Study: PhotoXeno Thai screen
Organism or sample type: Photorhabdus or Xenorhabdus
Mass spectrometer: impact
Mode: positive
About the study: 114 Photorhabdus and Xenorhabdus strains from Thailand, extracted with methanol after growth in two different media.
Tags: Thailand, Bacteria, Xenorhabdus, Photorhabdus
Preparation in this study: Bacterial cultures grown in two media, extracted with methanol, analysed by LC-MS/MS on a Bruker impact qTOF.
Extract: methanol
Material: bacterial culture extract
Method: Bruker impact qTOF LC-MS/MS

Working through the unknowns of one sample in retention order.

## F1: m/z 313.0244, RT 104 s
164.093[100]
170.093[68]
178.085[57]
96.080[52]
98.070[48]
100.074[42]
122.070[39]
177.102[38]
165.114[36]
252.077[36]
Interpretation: No annotation.

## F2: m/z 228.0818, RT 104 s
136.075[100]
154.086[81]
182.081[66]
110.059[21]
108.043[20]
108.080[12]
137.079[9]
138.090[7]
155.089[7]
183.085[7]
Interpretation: Likely formula C10H13NO5 ([M+H]+, ion C10H14NO5+). Class: Carboxylic acids and derivatives.
Assigned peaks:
  108.043 C6H6NO+
  108.080 C7H10N+
  110.059 C6H8NO+
  136.075 C8H10NO+ loss of C2H4O4
  138.090 C8H12NO+ loss of C2H2O4
  154.086 C8H12NO2+ loss of C2H2O3
  182.081 C9H12NO3+ loss of CH2O2

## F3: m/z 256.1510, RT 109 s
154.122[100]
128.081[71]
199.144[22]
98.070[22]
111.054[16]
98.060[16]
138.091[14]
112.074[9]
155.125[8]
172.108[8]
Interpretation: Formula candidates: C13H22NO4+ 0.20.

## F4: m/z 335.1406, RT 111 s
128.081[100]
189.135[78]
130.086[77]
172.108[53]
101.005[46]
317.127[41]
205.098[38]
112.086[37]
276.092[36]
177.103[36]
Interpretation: Formula candidates: C17H23N2O3S+ 0.63. Top candidate: [M+H]+ of C17H22N2O3S. Under C17H23N2O3S+: fragments: 317.127 C17H21N2O2S+, 177.103 C7H17N2OS+, 130.086 C6H12NO2+, 101.005 C4H5OS+.

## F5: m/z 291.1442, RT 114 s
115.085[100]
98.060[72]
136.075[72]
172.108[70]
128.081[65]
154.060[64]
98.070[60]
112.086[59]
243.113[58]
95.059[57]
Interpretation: Small ions: 115.085 C5H11N2O+. Formula candidates: C14H19N4O3+ 0.16.

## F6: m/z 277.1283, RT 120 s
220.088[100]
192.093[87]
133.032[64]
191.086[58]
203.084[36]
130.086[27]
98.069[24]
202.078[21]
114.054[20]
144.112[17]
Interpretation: No annotation.

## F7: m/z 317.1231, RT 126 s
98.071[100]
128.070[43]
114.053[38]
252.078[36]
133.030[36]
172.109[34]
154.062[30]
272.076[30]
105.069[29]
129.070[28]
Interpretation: Formula candidates: C15H17N4O4+ 0.25.

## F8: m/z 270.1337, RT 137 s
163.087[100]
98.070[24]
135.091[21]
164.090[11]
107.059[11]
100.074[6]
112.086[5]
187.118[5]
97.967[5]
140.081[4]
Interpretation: [M+H]+ of C14H15N5O; a weak lead is Endralazine, NNc1cc2c(nn1)CCN(C(=O)c1ccccc1)C2 or something close to it.
Assigned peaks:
  98.070 C4H8N3+
  107.059 C6H7N2+
  112.086 C5H10N3+
  135.091 C8H11N2+
  140.081 C6H10N3O+
  163.087 C9H11N2O+

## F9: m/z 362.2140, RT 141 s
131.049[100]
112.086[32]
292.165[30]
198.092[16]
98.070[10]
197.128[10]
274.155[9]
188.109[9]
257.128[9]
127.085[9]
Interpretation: Unknown.

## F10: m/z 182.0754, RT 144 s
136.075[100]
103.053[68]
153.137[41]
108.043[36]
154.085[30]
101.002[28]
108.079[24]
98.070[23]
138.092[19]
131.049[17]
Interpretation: Unassigned.

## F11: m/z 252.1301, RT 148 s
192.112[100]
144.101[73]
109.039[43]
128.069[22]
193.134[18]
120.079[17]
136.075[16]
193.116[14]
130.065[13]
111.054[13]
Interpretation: Unknown.

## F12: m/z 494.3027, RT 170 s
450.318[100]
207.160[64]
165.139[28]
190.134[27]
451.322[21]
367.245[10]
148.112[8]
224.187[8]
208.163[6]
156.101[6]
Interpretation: Small ions: 165.139 C10H17N2+.

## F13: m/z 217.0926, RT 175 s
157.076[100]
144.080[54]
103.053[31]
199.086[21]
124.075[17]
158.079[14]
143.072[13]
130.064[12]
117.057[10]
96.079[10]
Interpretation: Likely formula C12H12N2O2 ([M+H]+, ion C12H13N2O2+).
Assigned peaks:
  96.079 C6H10N+
  103.053 C8H7+
  124.075 C7H10NO+ loss of C5H3NO
  130.064 C9H8N+ loss of C3H5NO2
  144.080 C10H10N+ loss of C2H3NO2
  157.076 C10H9N2+ loss of C2H4O2
  199.086 C12H11N2O+ loss of H2O

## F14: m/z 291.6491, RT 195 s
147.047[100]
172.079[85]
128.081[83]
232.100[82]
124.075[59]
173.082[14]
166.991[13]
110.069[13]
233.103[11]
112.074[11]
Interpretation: Not annotated.

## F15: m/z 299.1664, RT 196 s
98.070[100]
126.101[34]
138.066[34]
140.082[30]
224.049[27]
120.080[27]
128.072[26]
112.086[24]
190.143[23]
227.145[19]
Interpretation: Unassigned.

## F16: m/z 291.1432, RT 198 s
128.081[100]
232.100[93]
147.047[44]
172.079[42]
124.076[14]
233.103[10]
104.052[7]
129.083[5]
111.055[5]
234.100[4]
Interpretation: Best ion formula, uncertain: C11H23N4O3S+.
Assigned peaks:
  104.052 C4H10NS+
  111.055 C5H7N2O+
  124.076 C7H10NO+
  128.081 C5H10N3O+
  147.047 C6H11O2S+
  172.079 C8H14NOS+
  232.100 C10H18NO3S+ loss of CH5N3

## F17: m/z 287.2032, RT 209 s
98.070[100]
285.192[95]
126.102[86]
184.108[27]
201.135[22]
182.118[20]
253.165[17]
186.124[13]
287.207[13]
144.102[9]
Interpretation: Formula candidates: C13H27N4O3+ 0.39.

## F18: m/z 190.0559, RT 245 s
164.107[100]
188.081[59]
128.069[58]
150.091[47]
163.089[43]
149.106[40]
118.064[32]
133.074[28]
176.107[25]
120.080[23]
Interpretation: No confident match or formula.

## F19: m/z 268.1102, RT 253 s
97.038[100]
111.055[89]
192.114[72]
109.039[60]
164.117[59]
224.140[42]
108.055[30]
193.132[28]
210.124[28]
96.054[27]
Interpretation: Formula candidates: C12H18N3O2S+ 0.72. Top candidate: [M+H]+ of C12H17N3O2S. Under C12H18N3O2S+: assigned ions: 224.140 C11H18N3O2+, 210.124 C10H16N3O2+, 193.132 C11H17N2O+, 164.117 C9H14N3+, 111.055 C5H7N2O+, 109.039 C5H5N2O+, 108.055 C5H6N3+, 97.038 C4H5N2O+, 96.054 C4H6N3+.

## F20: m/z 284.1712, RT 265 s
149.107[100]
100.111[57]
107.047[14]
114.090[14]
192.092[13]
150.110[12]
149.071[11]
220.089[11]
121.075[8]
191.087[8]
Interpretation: Small ions: 100.111 C6H14N+.

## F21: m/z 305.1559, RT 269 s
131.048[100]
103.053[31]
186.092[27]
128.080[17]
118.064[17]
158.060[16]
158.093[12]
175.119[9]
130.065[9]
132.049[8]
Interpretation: Best ion formula, uncertain: C15H21N4O3+. This scan alone may not settle the call.
Assigned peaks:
  103.053 C8H7+
  118.064 C8H8N+
  128.080 C5H10N3O+
  130.065 C9H8N+
  131.048 C9H7O+
  158.060 C10H8NO+
  175.119 C6H15N4O2+
  186.092 C12H12NO+
Chance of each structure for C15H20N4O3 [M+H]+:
  33% N=C(N)NCCCC(NC(=O)C=Cc1ccccc1)C(=O)O
  67% not listed

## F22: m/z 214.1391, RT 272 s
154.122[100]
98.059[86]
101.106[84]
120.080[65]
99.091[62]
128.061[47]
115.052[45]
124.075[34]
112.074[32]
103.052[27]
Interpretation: Unassigned.

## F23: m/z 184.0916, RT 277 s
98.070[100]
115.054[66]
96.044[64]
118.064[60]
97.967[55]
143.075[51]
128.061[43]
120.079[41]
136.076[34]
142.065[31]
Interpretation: Unknown.

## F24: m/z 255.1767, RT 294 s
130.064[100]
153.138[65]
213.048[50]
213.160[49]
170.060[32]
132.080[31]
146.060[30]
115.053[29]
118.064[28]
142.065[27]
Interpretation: No annotation.

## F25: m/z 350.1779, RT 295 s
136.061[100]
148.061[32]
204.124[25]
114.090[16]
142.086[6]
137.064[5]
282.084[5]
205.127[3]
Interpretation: Likely formula C16H23N5O4 ([M+H]+, ion C16H24N5O4+).
Assigned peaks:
  114.090 C6H12NO+
  142.086 C7H12NO2+
  204.124 C10H14N5+
Chance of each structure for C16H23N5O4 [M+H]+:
  11% CC(C)=CCNc1ncnc2c1ncn2C1OC(C)C(O)C(O)C1O (in silico)
  89% not listed

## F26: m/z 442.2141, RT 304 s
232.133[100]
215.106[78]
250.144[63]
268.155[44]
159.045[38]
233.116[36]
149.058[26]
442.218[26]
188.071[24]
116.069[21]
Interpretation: Small ions: 116.069 C5H10NO2+. Formula candidates: C24H32N3O3S+ 0.37; C20H32N3O8+ 0.24.

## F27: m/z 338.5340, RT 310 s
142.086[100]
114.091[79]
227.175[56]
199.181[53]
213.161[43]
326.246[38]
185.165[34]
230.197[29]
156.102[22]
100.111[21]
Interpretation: Small ions: 100.111 C6H14N+.

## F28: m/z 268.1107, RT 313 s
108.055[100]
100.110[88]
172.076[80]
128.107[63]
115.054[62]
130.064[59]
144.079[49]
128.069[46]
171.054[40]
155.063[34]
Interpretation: Small ions: 100.110 C6H14N+. Formula candidates: C12H18N3O2S+ 0.14.

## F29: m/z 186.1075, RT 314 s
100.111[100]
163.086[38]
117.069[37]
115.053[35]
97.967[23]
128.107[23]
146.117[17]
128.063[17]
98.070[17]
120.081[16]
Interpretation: Small ions: 100.111 C6H14N+.

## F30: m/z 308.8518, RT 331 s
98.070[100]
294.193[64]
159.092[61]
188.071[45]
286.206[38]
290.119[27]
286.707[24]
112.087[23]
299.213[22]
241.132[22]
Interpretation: Unassigned.
